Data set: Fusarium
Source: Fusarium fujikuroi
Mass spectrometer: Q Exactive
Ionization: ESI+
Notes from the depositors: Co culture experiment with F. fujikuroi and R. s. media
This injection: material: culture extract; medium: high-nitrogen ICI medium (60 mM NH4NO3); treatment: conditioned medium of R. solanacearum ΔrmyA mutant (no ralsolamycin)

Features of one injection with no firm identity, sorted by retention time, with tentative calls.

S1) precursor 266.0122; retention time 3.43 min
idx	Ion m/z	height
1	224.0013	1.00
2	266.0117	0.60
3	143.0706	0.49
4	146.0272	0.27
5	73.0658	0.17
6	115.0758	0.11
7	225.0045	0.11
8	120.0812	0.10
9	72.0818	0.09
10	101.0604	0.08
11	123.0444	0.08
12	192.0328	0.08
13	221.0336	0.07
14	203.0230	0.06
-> Unassigned.

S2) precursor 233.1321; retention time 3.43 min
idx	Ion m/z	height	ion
1	156.1021	1.00	C8H14NO2+ loss of C2H7NS
2	149.0745	0.34	C5H13N2OS+ loss of C5H8O
3	73.0658	0.22	C4H9O+
4	133.0289	0.21
5	143.0707	0.20
6	57.0710	0.19	C4H9+
7	129.0551	0.19
8	115.0394	0.17
9	187.0969	0.14
10	101.0605	0.13	C5H9O2+
11	132.0482	0.13	C5H10NOS+
12	85.0656	0.12	C5H9O+
13	85.0292	0.12	C4H5O2+
14	86.0972	0.11	C5H12N+
-> Best ion formula, uncertain: C10H21N2O2S+. The call may need more than this one scan. Estimated probability 0.71.

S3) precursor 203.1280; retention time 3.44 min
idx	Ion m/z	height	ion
1	73.0658	1.00	C4H9O+
2	157.0861	0.41	C8H13O3+ loss of C2H6O
3	129.0551	0.40	C6H9O3+ loss of C4H10O
4	103.0760	0.37	C5H11O2+
5	101.0241	0.37	C4H5O3+
6	85.0292	0.36	C4H5O2+
7	59.0503	0.35	C3H7O+
8	203.1281	0.35	C10H19O4+ precursor
9	101.0604	0.28	C5H9O2+
10	111.0445	0.17	C6H7O2+ loss of C4H12O2
11	87.0449	0.17	C4H7O2+
12	103.0397	0.17	C4H7O3+
13	201.1125	0.10
14	113.0238	0.09
-> Best ion formula, uncertain: C10H19O4+. The call may need more than this one scan. Estimated probability 0.65.
Chance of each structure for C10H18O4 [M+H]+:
1,4-Butanediol diglycidyl ether, C(CCOCC1CO1)COCC1CO1 0.11
not listed 0.89

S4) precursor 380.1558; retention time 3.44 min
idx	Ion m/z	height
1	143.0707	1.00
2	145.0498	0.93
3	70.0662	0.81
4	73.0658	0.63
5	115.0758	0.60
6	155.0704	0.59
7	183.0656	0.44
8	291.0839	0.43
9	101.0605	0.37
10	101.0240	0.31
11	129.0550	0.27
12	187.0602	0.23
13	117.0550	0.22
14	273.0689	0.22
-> Small ions: 117.0550 C5H9O3+, 101.0605 C5H9O2+, 101.0240 C4H5O3+, 73.0658 C4H9O+, 70.0662 C4H8N+. Commonly read as 70.0662 (proline immonium), though other structures fit.

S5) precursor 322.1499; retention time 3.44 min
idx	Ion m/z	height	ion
1	143.0706	1.00
2	101.0604	0.35	C5H9O2+
3	73.0658	0.34	C4H9O+
4	115.0758	0.24	C6H11O2+
5	173.0811	0.20	C8H13O4+
6	145.0498	0.18	C6H9O4+
7	117.0551	0.17	C5H9O3+
8	187.0603	0.13	C8H11O5+
9	261.0969	0.13	C11H17O7+ loss of C2H7NO
10	129.0551	0.12	C6H9O3+
11	115.0394	0.12	C5H7O3+
12	287.1493	0.10
13	183.0656	0.10
14	289.0919	0.10
-> Best ion formula, uncertain: C13H24NO8+. Estimated probability 0.67.

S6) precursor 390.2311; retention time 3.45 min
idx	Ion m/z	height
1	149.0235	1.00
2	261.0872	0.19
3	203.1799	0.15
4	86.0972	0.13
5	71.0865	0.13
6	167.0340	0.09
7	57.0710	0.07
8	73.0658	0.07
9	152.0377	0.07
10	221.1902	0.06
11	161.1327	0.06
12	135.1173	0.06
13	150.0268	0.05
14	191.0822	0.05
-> Formula candidates: C19H36NO5S+, score 0.40. Small ions: 161.1327 C12H17+, 135.1173 C10H15+, 86.0972 C5H12N+, 73.0658 C4H9O+, 71.0865 C5H11+, 57.0710 C4H9+.

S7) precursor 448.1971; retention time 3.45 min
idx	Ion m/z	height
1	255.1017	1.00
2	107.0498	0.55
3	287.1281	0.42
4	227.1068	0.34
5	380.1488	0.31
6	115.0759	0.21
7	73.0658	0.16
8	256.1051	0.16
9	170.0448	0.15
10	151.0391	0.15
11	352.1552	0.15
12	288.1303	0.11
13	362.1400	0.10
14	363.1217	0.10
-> Formula candidates: C23H30NO8+, score 0.61. Under C23H30NO8+: main product ions: 362.1400 C22H20NO4+, 352.1552 C21H22NO4+, 287.1281 C17H19O4+, 255.1017 C16H15O3+, 227.1068 C15H15O2+, 170.0448 C7H8NO4+, 151.0391 C8H7O3+, 115.0759 C6H11O2+, 107.0498 C7H7O+, 73.0658 C4H9O+.

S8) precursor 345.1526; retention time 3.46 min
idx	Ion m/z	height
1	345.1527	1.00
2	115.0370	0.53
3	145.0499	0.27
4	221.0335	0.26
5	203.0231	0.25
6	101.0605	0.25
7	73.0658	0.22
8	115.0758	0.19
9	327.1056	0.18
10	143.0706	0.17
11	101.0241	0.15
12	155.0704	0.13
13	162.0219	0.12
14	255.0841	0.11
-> Small ions: 101.0605 C5H9O2+, 101.0241 C4H5O3+, 73.0658 C4H9O+.

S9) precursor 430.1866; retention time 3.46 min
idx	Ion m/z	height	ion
1	255.1019	1.00	C16H15O3+
2	291.0750	0.51	C14H13NO6+•
3	227.1065	0.39	C15H15O2+
4	287.1284	0.36	C17H19O4+
5	101.0605	0.30	C5H9O2+
6	73.0658	0.29	C4H9O+
7	289.0603	0.25	C14H11NO6+•
8	115.0760	0.25	C6H11O2+
9	143.0707	0.24
10	170.0448	0.22	C7H8NO4+
11	149.0125	0.22
12	357.0784	0.21
13	87.0448	0.19	C4H7O2+
14	256.1051	0.16
-> Ion C23H28NO7+, likely [M+H]+ of C23H27NO7; structure open. A better scan would help confirm this. Estimated probability 0.76.

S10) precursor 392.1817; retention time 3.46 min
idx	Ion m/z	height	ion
1	149.0236	1.00	C8H5O3+
2	261.0871	0.26	C13H13N2O4+
3	86.0973	0.24	C5H12N+
4	71.0866	0.14	C5H11+
5	150.0269	0.10
6	191.0820	0.09	C10H11N2O2+
7	167.0340	0.08	C8H7O4+
8	57.0710	0.08	C4H9+
9	143.0709	0.07
10	73.0658	0.06	C4H9O+
11	219.0762	0.06	C11H11N2O3+
12	101.0604	0.06	C5H9O2+
13	132.1024	0.05	C6H14NO2+
14	203.1799	0.05	C15H23+
-> Ion C19H26N3O6+, likely [M+H]+ of C19H25N3O6; structure open. Estimated probability 0.85.

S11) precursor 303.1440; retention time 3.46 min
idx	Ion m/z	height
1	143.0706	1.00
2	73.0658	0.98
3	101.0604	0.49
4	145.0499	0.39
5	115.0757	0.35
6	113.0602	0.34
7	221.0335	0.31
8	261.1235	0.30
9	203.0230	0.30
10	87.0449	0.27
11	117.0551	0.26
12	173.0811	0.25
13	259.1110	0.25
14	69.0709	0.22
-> Small ions: 117.0551 C5H9O3+, 101.0604 C5H9O2+, 87.0449 C4H7O2+, 73.0658 C4H9O+, 69.0709 C5H9+.

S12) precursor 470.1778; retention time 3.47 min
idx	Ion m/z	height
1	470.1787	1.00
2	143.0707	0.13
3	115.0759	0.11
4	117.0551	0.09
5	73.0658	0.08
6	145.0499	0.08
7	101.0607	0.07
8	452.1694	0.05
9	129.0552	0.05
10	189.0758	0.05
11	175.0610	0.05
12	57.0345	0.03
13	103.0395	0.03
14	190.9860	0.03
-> Formula candidates: C23H29NNaO8+, score 0.45. Neutral losses: H2O to 452.1694. Small ions: 117.0551 C5H9O3+, 103.0395 C4H7O3+, 101.0607 C5H9O2+, 73.0658 C4H9O+, 57.0345 C3H5O+.

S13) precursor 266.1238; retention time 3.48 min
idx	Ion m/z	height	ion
1	115.0758	1.00	C6H11O2+
2	143.0707	0.43
3	224.0014	0.32
4	73.0658	0.21	C4H9O+
5	146.0272	0.15
6	116.0790	0.06
7	101.0605	0.06	C5H9O2+
8	157.0497	0.05	C7H9O4+
9	192.0328	0.04
10	225.0047	0.04
-> Best ion formula, uncertain: C10H20NO7+. Estimated probability 0.53.

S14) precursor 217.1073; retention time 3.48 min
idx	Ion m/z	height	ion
1	117.0550	1.00	C5H9O3+
2	73.0658	0.57	C4H9O+
3	89.0241	0.42	C3H5O3+
4	127.0394	0.34	C6H7O3+ loss of C4H10O2
5	217.1073	0.32	C10H17O5+ precursor
6	199.0968	0.30	C10H15O4+ loss of H2O
7	71.0138	0.29	C3H3O2+
8	101.0604	0.18	C5H9O2+
9	75.0450	0.18	C3H7O2+
10	87.0449	0.14	C4H7O2+
11	115.0394	0.13	C5H7O3+
12	103.0396	0.13	C4H7O3+
13	99.0084	0.11	C4H3O3+
14	83.0864	0.10	C6H11+
-> Best ion formula, uncertain: C10H17O5+. The call may need more than this one scan. Estimated probability 0.67.

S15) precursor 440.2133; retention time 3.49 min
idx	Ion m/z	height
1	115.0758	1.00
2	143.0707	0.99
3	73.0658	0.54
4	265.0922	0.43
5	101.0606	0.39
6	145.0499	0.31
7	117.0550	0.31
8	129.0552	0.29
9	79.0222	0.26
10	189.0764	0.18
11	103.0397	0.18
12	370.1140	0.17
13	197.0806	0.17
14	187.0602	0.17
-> Formula candidates: C18H34NO11+, score 0.54. Under C18H34NO11+: fragment formulas: 265.0922 C10H17O8+, 197.0806 C10H13O4+, 189.0764 C8H13O5+, 187.0602 C8H11O5+, 145.0499 C6H9O4+, 129.0552 C6H9O3+, 117.0550 C5H9O3+, 115.0758 C6H11O2+, 103.0397 C4H7O3+, 101.0606 C5H9O2+, 73.0658 C4H9O+.

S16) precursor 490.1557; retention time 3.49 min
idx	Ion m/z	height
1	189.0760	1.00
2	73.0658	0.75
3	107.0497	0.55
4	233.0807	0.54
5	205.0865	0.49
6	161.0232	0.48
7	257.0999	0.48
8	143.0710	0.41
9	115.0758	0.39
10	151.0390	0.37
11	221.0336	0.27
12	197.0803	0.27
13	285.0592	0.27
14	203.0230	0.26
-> Small ions: 73.0658 C4H9O+.

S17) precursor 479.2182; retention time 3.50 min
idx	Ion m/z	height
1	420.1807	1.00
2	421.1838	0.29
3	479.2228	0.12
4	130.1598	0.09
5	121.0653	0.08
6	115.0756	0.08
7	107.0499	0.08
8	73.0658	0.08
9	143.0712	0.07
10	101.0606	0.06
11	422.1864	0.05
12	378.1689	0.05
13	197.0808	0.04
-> Formula candidates: C27H31N2O6+, score 0.18. Small ions: 130.1598 C8H20N+, 107.0499 C7H7O+, 101.0606 C5H9O2+, 73.0658 C4H9O+.

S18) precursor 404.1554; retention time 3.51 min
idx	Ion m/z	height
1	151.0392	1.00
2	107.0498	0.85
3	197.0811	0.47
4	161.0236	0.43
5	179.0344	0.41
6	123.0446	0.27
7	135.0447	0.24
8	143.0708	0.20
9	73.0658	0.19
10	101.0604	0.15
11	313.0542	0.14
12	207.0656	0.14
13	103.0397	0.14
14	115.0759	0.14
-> Formula candidates: C17H26NO10+, score 0.74. Under C17H26NO10+: fragment formulas: 207.0656 C11H11O4+, 197.0811 C10H13O4+, 179.0344 C9H7O4+, 161.0236 C9H5O3+, 151.0392 C8H7O3+, 135.0447 C8H7O2+, 123.0446 C7H7O2+, 115.0759 C6H11O2+, 107.0498 C7H7O+, 103.0397 C4H7O3+, 101.0604 C5H9O2+, 73.0658 C4H9O+.

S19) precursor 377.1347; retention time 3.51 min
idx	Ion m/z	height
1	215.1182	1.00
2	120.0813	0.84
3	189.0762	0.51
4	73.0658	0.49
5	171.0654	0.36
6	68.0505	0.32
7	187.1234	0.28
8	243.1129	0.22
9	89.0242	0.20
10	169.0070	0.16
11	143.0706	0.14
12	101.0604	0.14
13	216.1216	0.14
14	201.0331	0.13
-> Formula candidates: C18H21N2O7+, score 0.39. Small ions: 120.0813 C8H10N+, 101.0604 C5H9O2+, 89.0242 C3H5O3+, 73.0658 C4H9O+, 68.0505 C4H6N+. Commonly read as 120.0813 (phenylalanine immonium), though other structures fit.

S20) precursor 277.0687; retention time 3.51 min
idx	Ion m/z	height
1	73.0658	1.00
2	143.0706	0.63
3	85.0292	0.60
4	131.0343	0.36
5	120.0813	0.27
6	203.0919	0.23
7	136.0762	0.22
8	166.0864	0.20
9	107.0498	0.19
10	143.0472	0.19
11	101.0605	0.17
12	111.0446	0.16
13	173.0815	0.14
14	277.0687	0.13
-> Small ions: 107.0498 C7H7O+, 101.0605 C5H9O2+, 85.0292 C4H5O2+, 73.0658 C4H9O+.

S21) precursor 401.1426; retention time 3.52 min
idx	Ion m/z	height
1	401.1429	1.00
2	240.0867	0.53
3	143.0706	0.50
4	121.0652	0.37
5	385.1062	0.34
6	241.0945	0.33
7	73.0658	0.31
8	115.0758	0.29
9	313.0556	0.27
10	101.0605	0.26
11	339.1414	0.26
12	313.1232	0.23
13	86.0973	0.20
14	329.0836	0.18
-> Small ions: 101.0605 C5H9O2+, 86.0973 C5H12N+, 73.0658 C4H9O+. Commonly read as 86.0973 (leucine or isoleucine immonium), though other structures fit.

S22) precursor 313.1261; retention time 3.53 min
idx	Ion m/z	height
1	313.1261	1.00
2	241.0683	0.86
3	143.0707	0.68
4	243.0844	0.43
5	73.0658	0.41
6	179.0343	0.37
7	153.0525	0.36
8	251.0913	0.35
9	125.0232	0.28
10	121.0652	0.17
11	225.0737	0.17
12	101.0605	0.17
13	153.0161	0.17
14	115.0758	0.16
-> Small ions: 101.0605 C5H9O2+, 73.0658 C4H9O+.

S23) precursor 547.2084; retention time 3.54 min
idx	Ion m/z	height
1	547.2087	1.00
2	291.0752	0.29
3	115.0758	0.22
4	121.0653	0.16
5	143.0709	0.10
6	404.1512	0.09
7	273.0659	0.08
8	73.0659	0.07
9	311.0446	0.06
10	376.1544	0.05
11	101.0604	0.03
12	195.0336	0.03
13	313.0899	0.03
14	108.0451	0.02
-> Small ions: 108.0451 C6H6NO+, 101.0604 C5H9O2+, 73.0659 C4H9O+.

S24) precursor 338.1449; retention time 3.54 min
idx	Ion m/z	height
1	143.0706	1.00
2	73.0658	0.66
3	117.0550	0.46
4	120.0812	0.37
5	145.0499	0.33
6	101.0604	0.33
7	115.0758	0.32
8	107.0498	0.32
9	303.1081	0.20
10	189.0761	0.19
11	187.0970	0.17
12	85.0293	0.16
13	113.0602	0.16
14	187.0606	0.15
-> Formula candidates: C13H24NO9+, score 0.72. Under C13H24NO9+: fragments: 303.1081 C13H19O8+, 189.0761 C8H13O5+, 187.0970 C9H15O4+, 187.0606 C8H11O5+, 145.0499 C6H9O4+, 117.0550 C5H9O3+, 115.0758 C6H11O2+, 113.0602 C6H9O2+, 107.0498 C7H7O+, 101.0604 C5H9O2+, 85.0293 C4H5O2+, 73.0658 C4H9O+. Neutral losses: H2O + NH3 to 303.1081.

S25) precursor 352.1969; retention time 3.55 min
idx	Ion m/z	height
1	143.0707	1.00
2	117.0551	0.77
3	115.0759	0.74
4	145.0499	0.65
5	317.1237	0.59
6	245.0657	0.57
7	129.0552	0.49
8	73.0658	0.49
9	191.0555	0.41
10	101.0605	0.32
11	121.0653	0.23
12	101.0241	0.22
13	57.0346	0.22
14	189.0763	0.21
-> Formula candidates: C15H30NO8+, score 0.57. Under C15H30NO8+: assigned ions: 191.0555 C7H11O6+, 189.0763 C8H13O5+, 145.0499 C6H9O4+, 129.0552 C6H9O3+, 121.0653 C8H9O+, 117.0551 C5H9O3+, 115.0759 C6H11O2+, 101.0605 C5H9O2+, 101.0241 C4H5O3+, 73.0658 C4H9O+, 57.0346 C3H5O+.

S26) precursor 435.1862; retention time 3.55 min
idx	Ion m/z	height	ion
1	175.0605	1.00	C7H11O5+
2	73.0658	0.79	C4H9O+
3	121.0654	0.59	C8H9O+
4	145.0499	0.55	C6H9O4+
5	143.0707	0.48
6	273.0593	0.48	C9H11N3O7+•
7	70.0662	0.46	C4H8N+
8	115.0759	0.45	C6H11O2+
9	173.0449	0.44	C7H9O5+
10	101.0241	0.44	C4H5O3+
11	435.1886	0.35	C20H27N4O7+ precursor
12	191.0559	0.35
13	100.1128	0.34	C6H14N+
14	251.0599	0.32
-> Best ion formula, uncertain: C20H27N4O7+. Another ion of the same compound would help confirm this. Estimated probability 0.51.

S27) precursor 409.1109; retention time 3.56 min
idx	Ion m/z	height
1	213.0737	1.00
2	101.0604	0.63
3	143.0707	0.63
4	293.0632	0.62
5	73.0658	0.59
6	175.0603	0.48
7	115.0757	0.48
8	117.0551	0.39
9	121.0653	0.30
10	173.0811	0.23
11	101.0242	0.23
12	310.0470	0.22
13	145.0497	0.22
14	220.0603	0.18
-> Small ions: 117.0551 C5H9O3+, 101.0604 C5H9O2+, 101.0242 C4H5O3+, 73.0658 C4H9O+.

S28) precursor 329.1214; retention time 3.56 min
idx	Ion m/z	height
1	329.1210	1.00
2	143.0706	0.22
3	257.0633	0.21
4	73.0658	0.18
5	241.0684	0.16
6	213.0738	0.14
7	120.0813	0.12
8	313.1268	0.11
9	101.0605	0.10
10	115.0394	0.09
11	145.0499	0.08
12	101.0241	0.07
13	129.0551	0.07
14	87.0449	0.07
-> Small ions: 120.0813 C8H10N+, 115.0394 C5H7O3+, 101.0605 C5H9O2+, 101.0241 C4H5O3+, 87.0449 C4H7O2+, 73.0658 C4H9O+. Commonly read as 120.0813 (phenylalanine immonium), though other structures fit.

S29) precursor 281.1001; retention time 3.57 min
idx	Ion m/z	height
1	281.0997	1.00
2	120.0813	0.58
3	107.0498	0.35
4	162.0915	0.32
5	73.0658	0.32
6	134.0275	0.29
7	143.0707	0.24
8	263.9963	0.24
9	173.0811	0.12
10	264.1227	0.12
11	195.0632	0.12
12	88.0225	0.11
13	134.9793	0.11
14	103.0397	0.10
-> Small ions: 120.0813 C8H10N+, 103.0397 C4H7O3+, 73.0658 C4H9O+. Commonly read as 120.0813 (phenylalanine immonium), though other structures fit.
